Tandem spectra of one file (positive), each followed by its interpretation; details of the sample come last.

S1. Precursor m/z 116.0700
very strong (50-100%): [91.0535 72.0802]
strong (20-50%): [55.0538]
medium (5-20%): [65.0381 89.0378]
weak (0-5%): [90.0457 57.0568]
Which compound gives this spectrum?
Ion C5H10NO2+, likely [M+H]+ of C5H9NO2; structure open. Some main peaks are unassigned, so the spectrum may be mixed. It comes off at 3.0 min.

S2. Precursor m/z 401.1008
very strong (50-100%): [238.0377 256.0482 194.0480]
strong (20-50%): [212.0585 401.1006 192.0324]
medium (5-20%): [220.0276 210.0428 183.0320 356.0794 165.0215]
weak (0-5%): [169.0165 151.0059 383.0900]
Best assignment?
Likely iron adduct ion: FeC18H23N3O4+. It comes off at 3.0 min.

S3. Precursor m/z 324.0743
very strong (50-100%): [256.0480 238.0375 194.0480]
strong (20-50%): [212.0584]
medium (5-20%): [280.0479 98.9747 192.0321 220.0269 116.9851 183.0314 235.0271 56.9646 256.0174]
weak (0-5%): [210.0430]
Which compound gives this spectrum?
Reads as metal adduct ion. It comes off at 3.0 min.

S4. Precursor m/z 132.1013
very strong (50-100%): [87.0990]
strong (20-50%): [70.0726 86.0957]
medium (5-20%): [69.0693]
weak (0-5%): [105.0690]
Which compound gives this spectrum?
Ion formula C6H14NO2+; adduct and structure open. Some main peaks are unassigned, so the spectrum may be mixed. It comes off at 3.0 min.

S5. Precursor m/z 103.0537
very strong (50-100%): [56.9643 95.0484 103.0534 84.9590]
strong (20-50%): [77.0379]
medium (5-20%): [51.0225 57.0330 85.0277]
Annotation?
Ion formula C8H7+; adduct and structure open. May be an in-source fragment. Some main peaks are unassigned, so the spectrum may be mixed. It comes off at 3.0 min.

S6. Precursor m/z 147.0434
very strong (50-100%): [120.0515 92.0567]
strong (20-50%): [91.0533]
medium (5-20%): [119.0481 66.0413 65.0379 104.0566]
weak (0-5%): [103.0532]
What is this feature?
Ion formula C9H7O2+; adduct and structure open. This scan alone may not settle the call. Some main peaks are unassigned, so the spectrum may be mixed. It comes off at 3.0 min.

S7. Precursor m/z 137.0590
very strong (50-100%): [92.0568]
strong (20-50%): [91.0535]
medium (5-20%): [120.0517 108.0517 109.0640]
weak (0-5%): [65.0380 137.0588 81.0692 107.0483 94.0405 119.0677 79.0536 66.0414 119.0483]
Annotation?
Ion C8H9O2+, likely [M+H]+ of C8H8O2; structure open. Some main peaks are unassigned, so the spectrum may be mixed. It comes off at 3.0 min.

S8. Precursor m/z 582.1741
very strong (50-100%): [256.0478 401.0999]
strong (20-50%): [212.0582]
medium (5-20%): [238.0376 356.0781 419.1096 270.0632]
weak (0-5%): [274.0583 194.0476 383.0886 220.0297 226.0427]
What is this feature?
Unassigned. It comes off at 3.0 min.

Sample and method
Organism or sample type: Homo sapiens
Acquired on: Orbitrap Fusion Lumos
Method: C18 HSS T3, positive mode
Group: suite 3 material A
Material: plasma (NIST RM 8231 suite)
Extract: cold ethanol protein precipitation
Dataset: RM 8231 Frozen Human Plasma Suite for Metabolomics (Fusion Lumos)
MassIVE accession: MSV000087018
